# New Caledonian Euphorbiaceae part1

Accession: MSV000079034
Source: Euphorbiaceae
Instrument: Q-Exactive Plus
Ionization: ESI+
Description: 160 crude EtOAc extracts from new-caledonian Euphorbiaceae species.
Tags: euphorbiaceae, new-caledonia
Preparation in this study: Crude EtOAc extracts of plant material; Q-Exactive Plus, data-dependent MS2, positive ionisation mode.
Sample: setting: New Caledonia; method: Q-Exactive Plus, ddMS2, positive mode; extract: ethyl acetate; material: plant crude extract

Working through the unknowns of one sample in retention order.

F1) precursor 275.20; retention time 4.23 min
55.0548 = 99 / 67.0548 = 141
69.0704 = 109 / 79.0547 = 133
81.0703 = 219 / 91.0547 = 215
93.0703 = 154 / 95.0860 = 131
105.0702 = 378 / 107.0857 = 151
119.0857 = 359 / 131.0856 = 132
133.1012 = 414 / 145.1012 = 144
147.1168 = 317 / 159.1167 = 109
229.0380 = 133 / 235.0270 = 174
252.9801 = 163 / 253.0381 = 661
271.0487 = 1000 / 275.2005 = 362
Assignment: Fragments with one fitting formula: 159.1167 C12H15+, 147.1168 C11H15+, 145.1012 C11H13+, 131.0856 C10H11+, 119.0857 C9H11+, 107.0857 C8H11+, 105.0702 C8H9+, 95.0860 C7H11+, 93.0703 C7H9+, 91.0547 C7H7+, 81.0703 C6H9+, 79.0547 C6H7+, 69.0704 C5H9+, 67.0548 C5H7+, 55.0548 C4H7+. Often a marker: 91.0547 (benzyl or tropylium); isomers are possible.

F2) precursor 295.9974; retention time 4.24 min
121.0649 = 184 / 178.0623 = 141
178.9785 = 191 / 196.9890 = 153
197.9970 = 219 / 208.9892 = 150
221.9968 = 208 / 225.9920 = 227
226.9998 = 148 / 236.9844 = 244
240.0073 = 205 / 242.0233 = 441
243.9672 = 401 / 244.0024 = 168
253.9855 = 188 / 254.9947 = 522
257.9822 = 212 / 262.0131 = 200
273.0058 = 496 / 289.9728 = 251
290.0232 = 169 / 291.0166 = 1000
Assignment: Unassigned.

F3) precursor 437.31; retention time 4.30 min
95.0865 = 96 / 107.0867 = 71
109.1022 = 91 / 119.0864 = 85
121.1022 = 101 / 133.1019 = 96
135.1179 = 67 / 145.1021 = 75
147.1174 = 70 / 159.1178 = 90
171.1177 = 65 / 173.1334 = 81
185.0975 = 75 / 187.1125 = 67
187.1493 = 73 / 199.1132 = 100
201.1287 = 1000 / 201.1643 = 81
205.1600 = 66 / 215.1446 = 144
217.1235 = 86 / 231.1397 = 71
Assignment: Fragments with one fitting formula: 173.1334 C13H17+, 171.1177 C13H15+, 159.1178 C12H15+, 147.1174 C11H15+, 145.1021 C11H13+, 119.0864 C9H11+, 109.1022 C8H13+, 95.0865 C7H11+.

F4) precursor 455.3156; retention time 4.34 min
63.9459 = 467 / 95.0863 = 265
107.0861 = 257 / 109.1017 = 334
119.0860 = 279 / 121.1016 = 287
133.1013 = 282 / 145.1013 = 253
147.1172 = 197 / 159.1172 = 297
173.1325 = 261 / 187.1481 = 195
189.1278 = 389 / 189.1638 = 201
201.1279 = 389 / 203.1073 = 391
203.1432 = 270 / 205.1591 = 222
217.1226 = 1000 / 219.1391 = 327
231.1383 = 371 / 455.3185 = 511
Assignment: Fragments with one fitting formula: 173.1325 C13H17+, 159.1172 C12H15+, 147.1172 C11H15+, 145.1013 C11H13+, 119.0860 C9H11+, 109.1017 C8H13+, 107.0861 C8H11+, 95.0863 C7H11+.

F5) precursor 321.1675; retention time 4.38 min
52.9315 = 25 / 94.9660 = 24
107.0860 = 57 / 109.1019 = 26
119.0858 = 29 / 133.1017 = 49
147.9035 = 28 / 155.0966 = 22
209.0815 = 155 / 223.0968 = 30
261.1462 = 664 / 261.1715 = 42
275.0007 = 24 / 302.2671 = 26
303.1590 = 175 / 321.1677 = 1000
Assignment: Fragments with one fitting formula: 107.0860 C8H11+.

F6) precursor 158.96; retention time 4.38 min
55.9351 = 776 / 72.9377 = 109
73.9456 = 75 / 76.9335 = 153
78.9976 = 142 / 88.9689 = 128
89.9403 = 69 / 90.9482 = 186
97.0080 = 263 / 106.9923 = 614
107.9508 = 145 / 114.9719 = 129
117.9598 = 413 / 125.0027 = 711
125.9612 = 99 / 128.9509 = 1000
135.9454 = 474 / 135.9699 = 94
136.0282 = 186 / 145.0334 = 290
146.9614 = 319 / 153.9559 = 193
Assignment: Reads as inorganic or metal-containing ion.

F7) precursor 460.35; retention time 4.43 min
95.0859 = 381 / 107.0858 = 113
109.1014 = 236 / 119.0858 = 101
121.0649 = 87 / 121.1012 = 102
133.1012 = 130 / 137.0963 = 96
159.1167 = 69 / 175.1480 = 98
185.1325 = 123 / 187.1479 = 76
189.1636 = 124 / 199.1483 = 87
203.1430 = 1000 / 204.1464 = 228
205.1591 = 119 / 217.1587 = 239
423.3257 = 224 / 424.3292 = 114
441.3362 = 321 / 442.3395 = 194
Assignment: Likely formula C29H46O4 ([M+H]+, ion C29H47O4+). The selected precursor is its M+1 isotope peak.

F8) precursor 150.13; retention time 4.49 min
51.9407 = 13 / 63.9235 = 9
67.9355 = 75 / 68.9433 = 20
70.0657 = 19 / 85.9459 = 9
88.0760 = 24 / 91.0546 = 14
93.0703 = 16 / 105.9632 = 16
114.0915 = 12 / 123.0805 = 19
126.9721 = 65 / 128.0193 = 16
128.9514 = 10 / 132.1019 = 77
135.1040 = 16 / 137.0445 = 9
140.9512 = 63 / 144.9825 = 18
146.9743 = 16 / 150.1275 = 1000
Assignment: Fragments with one fitting formula: 93.0703 C7H9+, 91.0546 C7H7+, 70.0657 C4H8N+. Often a marker: 91.0546 (benzyl or tropylium), 70.0657 (proline immonium); isomers are possible.

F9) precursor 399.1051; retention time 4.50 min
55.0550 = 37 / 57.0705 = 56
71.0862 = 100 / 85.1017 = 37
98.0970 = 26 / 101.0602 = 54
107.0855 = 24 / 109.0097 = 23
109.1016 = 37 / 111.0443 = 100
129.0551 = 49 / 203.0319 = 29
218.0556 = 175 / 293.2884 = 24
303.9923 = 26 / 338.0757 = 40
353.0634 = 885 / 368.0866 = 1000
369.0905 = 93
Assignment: Fragments with one fitting formula: 111.0443 C6H7O2+, 101.0602 C5H9O2+, 71.0862 C5H11+, 57.0705 C4H9+.

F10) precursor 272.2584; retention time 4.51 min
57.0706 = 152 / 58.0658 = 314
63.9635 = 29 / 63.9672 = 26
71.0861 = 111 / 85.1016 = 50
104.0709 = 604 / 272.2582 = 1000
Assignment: Fragments with one fitting formula: 104.0709 C4H10NO2+, 85.1016 C6H13+, 71.0861 C5H11+, 58.0658 C3H8N+, 57.0706 C4H9+.

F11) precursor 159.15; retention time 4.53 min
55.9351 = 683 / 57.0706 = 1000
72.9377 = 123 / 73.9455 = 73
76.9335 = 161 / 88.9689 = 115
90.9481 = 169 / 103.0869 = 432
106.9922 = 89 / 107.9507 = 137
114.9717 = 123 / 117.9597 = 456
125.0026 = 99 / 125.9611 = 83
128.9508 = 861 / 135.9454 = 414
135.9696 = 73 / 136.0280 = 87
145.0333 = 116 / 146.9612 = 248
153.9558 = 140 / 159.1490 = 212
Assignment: Fragments with one fitting formula: 103.0869 C4H11N2O+, 57.0706 C4H9+.

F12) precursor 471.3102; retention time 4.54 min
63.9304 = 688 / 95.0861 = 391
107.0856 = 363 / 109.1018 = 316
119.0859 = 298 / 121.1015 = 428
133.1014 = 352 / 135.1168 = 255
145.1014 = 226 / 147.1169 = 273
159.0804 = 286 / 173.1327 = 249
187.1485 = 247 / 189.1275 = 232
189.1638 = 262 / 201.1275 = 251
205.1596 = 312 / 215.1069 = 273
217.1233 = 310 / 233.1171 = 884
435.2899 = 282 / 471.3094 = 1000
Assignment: Fragments with one fitting formula: 173.1327 C13H17+, 147.1169 C11H15+, 145.1014 C11H13+, 119.0859 C9H11+, 109.1018 C8H13+, 107.0856 C8H11+, 95.0861 C7H11+.

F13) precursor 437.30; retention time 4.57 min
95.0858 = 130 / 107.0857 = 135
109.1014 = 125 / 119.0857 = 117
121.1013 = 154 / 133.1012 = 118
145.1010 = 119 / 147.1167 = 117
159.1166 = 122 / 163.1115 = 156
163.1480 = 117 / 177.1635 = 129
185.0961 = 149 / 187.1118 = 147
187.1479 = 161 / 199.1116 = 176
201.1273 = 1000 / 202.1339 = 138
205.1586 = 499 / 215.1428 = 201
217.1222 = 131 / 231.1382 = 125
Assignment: Fragments with one fitting formula: 163.1480 C12H19+, 159.1166 C12H15+, 147.1167 C11H15+, 145.1010 C11H13+, 119.0857 C9H11+, 109.1014 C8H13+, 107.0857 C8H11+, 95.0858 C7H11+.

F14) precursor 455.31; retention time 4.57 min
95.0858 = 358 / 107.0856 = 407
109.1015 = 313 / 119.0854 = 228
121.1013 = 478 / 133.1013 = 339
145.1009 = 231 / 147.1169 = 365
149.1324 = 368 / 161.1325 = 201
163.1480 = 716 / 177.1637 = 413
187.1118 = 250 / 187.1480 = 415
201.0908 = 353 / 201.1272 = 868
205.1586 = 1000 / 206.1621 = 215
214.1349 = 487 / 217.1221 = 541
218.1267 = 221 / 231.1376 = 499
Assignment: Fragments with one fitting formula: 163.1480 C12H19+, 161.1325 C12H17+, 149.1324 C11H17+, 147.1169 C11H15+, 145.1009 C11H13+, 119.0854 C9H11+, 109.1015 C8H13+, 107.0856 C8H11+, 95.0858 C7H11+.

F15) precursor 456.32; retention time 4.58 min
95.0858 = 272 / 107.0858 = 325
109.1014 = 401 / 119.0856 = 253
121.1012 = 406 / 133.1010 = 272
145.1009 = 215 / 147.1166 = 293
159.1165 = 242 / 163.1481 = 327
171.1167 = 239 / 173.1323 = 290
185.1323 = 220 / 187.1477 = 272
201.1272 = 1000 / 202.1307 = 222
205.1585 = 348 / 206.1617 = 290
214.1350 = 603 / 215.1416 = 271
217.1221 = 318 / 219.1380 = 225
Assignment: Ion formula C29H43O4+; adduct and structure open. The selected precursor is its M+1 isotope peak.
